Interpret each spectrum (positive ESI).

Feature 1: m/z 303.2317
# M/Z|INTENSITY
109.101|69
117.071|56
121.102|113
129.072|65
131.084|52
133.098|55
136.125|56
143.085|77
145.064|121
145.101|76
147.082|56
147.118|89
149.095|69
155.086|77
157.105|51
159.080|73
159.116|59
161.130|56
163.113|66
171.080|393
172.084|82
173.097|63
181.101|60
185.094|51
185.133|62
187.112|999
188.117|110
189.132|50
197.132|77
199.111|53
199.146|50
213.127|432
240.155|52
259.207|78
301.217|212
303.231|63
Best ion formula, uncertain: C20H31O2+. RT 409 s.

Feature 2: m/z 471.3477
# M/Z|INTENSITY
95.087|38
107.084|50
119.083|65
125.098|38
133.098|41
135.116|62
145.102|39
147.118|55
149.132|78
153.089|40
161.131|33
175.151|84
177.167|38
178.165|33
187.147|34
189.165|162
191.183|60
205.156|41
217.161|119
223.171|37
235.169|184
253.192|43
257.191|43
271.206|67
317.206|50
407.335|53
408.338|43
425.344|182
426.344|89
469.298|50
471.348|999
Best ion formula, uncertain: C30H47O4+. This spectrum alone may not be enough to confirm it. RT 431 s.

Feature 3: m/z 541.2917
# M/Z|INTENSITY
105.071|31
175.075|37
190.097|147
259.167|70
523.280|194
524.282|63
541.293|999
Precursor loses H2O to 523.280. By mass alone: 105.071 C8H9+. RT 446 s.

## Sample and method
Source given for the study: food metagenome
Acquired on: maXis
Preparation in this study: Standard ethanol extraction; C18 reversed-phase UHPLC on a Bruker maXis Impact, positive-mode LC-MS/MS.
Study design: Untargeted metabolomics of diverse complex food samples, including condiments, sauces, spices and sweeteners, extracted with ethanol. The study is a survey of food chemistry with no designed group comparison.
Extract: ethanol
Material: Herb salt, large amount
Method: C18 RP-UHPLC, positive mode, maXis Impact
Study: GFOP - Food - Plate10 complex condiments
